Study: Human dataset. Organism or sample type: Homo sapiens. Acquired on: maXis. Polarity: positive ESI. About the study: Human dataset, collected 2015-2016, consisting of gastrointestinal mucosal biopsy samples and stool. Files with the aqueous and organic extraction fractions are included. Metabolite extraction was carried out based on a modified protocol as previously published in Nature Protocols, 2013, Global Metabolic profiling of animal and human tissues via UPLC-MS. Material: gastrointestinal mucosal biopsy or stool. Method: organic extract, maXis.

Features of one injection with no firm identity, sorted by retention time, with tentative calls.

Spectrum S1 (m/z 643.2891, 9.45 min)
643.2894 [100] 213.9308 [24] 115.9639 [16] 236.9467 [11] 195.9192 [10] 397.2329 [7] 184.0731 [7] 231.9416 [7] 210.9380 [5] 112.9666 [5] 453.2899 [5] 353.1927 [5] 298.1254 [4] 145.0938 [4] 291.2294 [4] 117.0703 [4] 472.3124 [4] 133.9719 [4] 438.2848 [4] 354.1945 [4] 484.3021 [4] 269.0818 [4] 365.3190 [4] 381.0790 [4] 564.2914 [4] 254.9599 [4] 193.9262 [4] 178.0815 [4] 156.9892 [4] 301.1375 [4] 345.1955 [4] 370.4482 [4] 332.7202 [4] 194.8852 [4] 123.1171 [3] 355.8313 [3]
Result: Fragments with one fitting formula: 123.1171 C9H15+, 117.0703 C9H9+.

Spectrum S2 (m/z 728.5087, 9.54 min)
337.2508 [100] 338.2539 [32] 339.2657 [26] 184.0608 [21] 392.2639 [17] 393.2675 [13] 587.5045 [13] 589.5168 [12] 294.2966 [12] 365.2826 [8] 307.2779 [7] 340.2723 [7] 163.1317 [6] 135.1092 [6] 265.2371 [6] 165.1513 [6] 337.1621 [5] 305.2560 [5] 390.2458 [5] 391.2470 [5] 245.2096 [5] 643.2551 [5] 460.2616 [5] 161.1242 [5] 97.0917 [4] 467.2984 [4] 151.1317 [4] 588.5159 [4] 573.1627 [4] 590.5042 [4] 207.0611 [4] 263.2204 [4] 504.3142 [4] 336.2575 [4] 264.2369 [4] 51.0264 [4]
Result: Fragments with one fitting formula: 163.1317 C8H19O3+. Ranked ion formulas (unconfirmed): C43H70NO8+, score 0.20.

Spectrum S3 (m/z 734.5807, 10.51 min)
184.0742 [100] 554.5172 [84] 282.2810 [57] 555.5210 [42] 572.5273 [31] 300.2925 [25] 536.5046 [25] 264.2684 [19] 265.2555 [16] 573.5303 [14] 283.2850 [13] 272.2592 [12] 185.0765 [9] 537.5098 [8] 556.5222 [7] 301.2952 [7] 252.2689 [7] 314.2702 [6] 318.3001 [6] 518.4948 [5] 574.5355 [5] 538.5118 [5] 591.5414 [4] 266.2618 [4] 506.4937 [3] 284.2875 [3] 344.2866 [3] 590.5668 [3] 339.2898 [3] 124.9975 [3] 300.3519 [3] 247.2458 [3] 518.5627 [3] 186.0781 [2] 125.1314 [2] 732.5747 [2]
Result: Losses from the precursor: C6H10O5 to 572.5273, C6H12O6 to 554.5172.

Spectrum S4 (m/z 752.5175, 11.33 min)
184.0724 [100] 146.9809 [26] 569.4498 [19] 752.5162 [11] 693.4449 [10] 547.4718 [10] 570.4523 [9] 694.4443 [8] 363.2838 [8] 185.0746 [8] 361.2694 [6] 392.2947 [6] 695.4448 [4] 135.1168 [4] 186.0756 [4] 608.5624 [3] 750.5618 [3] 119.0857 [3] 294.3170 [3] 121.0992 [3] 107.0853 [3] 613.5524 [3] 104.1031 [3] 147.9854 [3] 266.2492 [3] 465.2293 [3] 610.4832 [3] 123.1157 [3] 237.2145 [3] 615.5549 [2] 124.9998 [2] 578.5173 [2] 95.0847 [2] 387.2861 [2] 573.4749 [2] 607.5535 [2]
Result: Ion formula probably C42H75NO8P+.
Annotated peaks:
752.5162: C42H75NO8P+ (precursor)
694.4443: C38H65NO8P+ (C4H10 lost)
693.4449: C39H66O8P+ (C3H9N lost)
547.4718: C35H63O4+

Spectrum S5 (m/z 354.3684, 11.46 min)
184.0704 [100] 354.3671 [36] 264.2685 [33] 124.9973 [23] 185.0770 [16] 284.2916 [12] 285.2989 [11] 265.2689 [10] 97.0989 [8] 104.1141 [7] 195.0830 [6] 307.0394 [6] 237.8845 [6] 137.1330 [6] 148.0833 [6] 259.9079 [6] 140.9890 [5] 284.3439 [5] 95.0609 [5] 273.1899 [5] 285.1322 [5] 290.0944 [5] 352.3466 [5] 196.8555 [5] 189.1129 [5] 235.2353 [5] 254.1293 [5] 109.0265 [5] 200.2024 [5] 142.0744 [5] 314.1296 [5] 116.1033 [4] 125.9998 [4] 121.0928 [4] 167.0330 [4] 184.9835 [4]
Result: Fragments with one fitting formula: 137.1330 C10H17+, 95.0609 C5H7N2+.

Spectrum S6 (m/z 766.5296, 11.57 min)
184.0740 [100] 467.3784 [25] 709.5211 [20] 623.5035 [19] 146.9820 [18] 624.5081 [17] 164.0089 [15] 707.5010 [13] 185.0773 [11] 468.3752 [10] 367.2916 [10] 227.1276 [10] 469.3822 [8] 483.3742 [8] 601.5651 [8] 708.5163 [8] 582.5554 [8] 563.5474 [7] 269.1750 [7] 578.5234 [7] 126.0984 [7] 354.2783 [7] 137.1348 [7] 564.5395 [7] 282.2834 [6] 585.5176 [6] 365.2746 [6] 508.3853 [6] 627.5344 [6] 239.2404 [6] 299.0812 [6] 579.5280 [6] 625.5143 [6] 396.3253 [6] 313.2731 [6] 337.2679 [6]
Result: Ion formula probably C43H75NO8P+. What was isolated is the M+2 isotope of that ion.

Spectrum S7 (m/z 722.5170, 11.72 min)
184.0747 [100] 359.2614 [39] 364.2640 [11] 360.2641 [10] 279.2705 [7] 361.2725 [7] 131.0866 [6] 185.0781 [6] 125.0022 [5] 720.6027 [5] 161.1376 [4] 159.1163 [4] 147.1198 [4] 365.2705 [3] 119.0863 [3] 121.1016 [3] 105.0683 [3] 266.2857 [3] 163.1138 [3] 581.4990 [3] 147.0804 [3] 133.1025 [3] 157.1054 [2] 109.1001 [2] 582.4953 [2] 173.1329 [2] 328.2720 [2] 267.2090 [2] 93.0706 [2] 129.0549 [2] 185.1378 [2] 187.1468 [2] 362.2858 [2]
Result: Ion formula C41H73NO7P+; adduct and structure open. Class: Glycerophospholipids. This scan alone may not settle the call.
Annotated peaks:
364.2640: C25H34NO+
361.2725: C23H37O3+

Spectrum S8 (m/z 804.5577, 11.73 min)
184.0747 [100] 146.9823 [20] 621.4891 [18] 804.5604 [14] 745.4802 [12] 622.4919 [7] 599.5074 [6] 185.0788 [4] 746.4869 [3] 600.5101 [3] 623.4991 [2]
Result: Probably PC 38:7, C46H78NO8P, as [M+H]+. This scan alone may not settle the call.
Annotated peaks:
804.5604: C46H79NO8P+ (precursor)
745.4802: C43H70O8P+ (C3H9N lost)
621.4891: C41H65O4+ (C5H14NO4P lost)

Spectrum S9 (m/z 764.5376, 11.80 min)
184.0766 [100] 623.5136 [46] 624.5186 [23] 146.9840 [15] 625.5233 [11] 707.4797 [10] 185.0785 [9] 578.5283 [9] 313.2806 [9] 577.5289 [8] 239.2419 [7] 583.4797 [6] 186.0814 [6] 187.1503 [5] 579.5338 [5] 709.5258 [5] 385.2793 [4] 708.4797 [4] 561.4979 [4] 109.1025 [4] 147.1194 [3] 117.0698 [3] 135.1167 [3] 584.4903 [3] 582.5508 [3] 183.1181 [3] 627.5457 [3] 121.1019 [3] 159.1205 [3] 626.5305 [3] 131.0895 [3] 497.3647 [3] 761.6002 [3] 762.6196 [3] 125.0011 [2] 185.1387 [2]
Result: Ion formula probably C40H79NO10P+. This scan alone may not settle the call.
Annotated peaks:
708.4797: C36H71NO10P+ (C4H8 lost)
707.4797: C37H72O10P+ (C3H7N lost)
623.5136: C38H72O4P+ (C2H7NO6 lost)
579.5338: C37H71O4+ (C3H8NO6P lost)
578.5283: C33H73NO4P+ (C7H6O6 lost)
577.5289: C34H74O4P+ (C6H5NO6 lost)
146.9840: C4H4O4P+

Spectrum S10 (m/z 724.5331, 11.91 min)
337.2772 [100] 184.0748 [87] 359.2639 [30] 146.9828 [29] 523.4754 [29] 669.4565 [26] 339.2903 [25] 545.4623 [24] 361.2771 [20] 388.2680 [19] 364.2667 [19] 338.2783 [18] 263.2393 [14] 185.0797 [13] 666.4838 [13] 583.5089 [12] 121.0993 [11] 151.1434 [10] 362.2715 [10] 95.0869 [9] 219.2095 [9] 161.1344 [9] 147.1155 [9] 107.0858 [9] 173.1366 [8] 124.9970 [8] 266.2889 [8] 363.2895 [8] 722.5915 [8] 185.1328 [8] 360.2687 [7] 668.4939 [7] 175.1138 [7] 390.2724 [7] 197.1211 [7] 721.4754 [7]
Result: Fragments with one fitting formula: 107.0858 C8H11+.

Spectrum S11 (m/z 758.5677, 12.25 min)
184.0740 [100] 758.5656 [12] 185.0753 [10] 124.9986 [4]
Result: A weak lead: PC 34:2, C42H80NO8P, [M+H]+.

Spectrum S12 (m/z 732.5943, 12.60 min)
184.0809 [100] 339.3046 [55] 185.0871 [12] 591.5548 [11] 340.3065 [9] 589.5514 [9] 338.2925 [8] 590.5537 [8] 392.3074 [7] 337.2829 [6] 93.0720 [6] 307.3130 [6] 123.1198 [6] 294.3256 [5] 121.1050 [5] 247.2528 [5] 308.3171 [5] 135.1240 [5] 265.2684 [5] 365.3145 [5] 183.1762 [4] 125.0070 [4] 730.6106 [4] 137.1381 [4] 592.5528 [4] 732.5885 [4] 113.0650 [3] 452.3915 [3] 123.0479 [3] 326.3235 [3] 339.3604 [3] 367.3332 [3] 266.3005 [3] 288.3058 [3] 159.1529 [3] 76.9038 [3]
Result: Ion formula probably C41H83NO7P+. This scan alone may not settle the call.

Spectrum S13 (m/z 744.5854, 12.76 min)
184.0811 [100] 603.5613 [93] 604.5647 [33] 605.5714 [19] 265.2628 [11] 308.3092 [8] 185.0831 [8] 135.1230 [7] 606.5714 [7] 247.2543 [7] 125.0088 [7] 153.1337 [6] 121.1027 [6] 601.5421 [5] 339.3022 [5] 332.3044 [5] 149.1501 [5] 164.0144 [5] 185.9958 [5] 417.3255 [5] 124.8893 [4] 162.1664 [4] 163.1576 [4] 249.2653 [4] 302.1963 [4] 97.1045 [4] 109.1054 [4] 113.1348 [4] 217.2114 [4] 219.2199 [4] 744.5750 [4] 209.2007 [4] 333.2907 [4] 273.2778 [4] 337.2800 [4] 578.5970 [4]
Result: Ion formula probably C42H83NO7P+. This scan alone may not settle the call.
Annotated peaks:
339.3022: C25H39+
185.9958: C6H5NO4P+

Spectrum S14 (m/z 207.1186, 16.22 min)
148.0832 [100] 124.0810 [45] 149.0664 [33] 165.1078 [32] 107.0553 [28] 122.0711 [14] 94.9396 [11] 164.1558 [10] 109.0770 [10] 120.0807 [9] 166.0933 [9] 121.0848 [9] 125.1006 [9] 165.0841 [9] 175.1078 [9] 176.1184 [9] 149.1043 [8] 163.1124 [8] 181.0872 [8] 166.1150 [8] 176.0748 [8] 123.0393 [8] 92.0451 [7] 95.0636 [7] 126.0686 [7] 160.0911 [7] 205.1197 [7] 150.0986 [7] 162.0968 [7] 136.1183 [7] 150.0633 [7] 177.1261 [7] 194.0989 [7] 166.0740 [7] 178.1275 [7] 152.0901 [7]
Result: Losses from the precursor: C2H2O to 165.1078.

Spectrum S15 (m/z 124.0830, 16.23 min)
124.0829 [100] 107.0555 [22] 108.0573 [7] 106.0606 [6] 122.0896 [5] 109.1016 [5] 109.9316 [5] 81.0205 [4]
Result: Losses from the precursor: NH3 to 107.0555.
